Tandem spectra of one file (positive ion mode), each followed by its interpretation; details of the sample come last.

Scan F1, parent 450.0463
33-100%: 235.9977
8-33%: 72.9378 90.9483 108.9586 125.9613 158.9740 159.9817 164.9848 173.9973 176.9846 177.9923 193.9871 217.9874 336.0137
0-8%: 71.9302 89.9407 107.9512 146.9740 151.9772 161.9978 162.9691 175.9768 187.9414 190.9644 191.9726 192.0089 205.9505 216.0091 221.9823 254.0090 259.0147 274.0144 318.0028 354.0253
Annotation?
Likely inorganic or metal-containing ion. It comes off at 5.5 min.

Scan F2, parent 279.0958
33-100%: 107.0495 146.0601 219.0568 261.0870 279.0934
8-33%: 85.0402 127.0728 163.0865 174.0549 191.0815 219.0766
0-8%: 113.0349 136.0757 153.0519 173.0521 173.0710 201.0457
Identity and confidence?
By mass alone: 163.0865 C9H11N2O+, 136.0757 C8H10NO+, 107.0495 C7H7O+, 85.0402 C3H5N2O+. It comes off at 7.4 min.

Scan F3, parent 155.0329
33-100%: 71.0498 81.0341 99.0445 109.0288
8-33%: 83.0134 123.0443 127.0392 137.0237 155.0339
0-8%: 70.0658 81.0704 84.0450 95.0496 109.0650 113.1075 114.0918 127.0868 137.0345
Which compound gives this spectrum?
Losses from the precursor: H2O to 137.0237, CO to 127.0392, CH2O2 to 109.0288. By mass alone: 127.0392 C6H7O3+, 123.0443 C7H7O2+, 109.0288 C6H5O2+, 99.0445 C5H7O2+, 83.0134 C4H3O2+, 81.0341 C5H5O+, 71.0498 C4H7O+. It comes off at 5.3 min.

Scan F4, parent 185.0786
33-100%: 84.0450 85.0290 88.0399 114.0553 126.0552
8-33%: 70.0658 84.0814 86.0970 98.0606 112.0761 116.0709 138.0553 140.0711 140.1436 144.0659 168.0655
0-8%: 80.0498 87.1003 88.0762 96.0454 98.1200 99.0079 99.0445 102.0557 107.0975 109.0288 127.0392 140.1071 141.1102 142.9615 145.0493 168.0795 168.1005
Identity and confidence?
By mass alone: 144.0659 C6H10NO3+, 140.0711 C7H10NO2+, 138.0553 C7H8NO2+, 127.0392 C6H7O3+, 126.0552 C6H8NO2+, 116.0709 C5H10NO2+, 114.0553 C5H8NO2+, 112.0761 C6H10NO+. It comes off at 6.0 min.

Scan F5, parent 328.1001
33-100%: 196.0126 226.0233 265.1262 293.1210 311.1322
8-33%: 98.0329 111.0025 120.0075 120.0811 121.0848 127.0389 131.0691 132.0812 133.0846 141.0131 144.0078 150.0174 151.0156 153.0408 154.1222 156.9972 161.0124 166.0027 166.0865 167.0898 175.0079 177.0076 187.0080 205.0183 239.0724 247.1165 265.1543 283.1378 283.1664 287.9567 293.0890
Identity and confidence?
By mass alone: 132.0812 C9H10N+, 127.0389 C6H7O3+, 120.0811 C8H10N+. Possible markers: 120.0811 (phenylalanine immonium). It comes off at 4.6 min.

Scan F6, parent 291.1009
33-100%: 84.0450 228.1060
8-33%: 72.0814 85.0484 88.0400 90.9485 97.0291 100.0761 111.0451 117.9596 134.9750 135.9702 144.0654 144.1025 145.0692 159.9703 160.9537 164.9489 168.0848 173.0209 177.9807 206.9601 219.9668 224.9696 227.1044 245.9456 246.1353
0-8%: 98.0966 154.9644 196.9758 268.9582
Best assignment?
Composition C11H19N2O5S+; not identified further. This scan alone may not settle the call. It comes off at 4.3 min.

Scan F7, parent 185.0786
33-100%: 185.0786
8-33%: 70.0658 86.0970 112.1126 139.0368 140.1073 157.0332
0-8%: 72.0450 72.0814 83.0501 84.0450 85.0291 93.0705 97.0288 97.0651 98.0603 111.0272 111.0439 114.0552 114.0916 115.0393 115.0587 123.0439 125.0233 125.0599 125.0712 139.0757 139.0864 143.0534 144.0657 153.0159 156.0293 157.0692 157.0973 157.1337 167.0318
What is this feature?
Losses from the precursor: C2H6O to 139.0368. By mass alone: 144.0657 C6H10NO3+, 125.0712 C6H9N2O+, 125.0233 C6H5O3+, 115.0393 C5H7O3+, 114.0552 C5H8NO2+, 111.0439 C6H7O2+. It comes off at 5.6 min.

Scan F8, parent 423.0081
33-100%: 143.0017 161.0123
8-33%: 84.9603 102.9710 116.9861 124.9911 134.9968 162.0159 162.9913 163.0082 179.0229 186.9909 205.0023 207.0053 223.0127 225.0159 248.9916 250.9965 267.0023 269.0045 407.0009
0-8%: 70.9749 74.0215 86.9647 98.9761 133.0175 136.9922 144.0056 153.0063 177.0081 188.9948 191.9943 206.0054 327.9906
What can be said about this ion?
Likely metal adduct ion. It comes off at 4.2 min.

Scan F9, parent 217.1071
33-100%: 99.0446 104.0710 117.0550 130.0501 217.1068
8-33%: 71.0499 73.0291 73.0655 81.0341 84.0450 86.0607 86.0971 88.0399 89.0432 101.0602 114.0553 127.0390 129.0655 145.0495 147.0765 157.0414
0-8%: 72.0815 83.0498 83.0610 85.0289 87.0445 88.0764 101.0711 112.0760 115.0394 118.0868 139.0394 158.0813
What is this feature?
Losses from the precursor: C6H10O4 to 71.0499. By mass alone: 147.0765 C5H11N2O3+, 127.0390 C6H7O3+, 117.0550 C5H9O3+, 115.0394 C5H7O3+, 101.0602 C5H9O2+, 99.0446 C5H7O2+, 88.0764 C4H10NO+, 86.0971 C5H12N+, 86.0607 C4H8NO+, 84.0450 C4H6NO+, 83.0610 C4H7N2+, 81.0341 C5H5O+, 73.0655 C4H9O+, 73.0291 C3H5O2+. Possible markers: 84.0450 (glutamate or glutamine fragment). It comes off at 6.6 min.

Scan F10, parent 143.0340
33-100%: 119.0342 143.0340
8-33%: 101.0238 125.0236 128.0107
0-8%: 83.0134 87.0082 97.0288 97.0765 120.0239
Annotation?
Composition C6H7O4+; not identified further. It comes off at 4.6 min.

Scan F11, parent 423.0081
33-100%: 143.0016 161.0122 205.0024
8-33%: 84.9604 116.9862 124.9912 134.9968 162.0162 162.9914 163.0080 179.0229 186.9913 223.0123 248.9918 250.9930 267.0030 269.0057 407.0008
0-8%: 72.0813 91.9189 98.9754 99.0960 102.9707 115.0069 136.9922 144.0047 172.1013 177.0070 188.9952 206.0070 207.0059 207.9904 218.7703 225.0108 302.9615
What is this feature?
Likely metal adduct ion. It comes off at 4.1 min.

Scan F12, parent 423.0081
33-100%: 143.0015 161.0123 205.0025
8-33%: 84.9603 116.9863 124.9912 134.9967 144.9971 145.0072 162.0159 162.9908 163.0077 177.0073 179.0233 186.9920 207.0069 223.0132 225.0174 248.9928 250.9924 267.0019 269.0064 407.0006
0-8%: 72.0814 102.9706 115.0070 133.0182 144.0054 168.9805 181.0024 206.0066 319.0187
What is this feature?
Likely metal adduct ion. It comes off at 4.2 min.

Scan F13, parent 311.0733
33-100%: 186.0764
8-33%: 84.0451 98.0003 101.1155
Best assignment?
Composition C12H16NaO8+; not identified further. This scan alone may not settle the call. Some main peaks are unassigned, so the spectrum may be mixed. It comes off at 5.5 min.

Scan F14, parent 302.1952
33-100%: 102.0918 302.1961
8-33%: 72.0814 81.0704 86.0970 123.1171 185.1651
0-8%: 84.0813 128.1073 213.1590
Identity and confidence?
Likely formula C15H27NO5 ([M+H]+, ion C15H28NO5+). It comes off at 6.1 min.
Structure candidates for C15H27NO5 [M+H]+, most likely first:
CC1(C)CC(OC(=O)CCC(=O)O)CC(C)(C)N1CCO: 0.18
CCON1C(C)(C)CC(OC(=O)CCC(=O)O)CC1(C)C: 0.05
other: 0.77
Peak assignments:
72.0814 C4H10N+
81.0704 C6H9+
84.0813 C5H10N+
86.0970 C5H12N+
102.0918 C5H12NO+
123.1171 C9H15+
302.1961 C15H28NO5+ precursor

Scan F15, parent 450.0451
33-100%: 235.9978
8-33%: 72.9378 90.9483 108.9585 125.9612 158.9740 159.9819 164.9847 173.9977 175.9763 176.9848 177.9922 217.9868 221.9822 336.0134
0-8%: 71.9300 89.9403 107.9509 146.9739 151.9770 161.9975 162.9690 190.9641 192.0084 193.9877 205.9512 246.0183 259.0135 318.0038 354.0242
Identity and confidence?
Likely inorganic or metal-containing ion. It comes off at 5.4 min.

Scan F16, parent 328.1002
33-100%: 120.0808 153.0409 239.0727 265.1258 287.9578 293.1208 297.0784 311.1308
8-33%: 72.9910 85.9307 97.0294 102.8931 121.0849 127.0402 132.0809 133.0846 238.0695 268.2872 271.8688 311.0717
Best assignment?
By mass alone: 132.0809 C9H10N+, 120.0808 C8H10N+. Possible markers: 120.0808 (phenylalanine immonium). It comes off at 4.2 min.

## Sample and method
Species named by the depositors: Streptomyces
MS platform: Q Exactive
Study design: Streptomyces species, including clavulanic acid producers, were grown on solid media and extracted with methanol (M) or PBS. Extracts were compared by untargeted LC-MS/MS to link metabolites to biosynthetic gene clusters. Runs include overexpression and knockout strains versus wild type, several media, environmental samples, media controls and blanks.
Genotype: wild type
Extract: methanol
Dataset: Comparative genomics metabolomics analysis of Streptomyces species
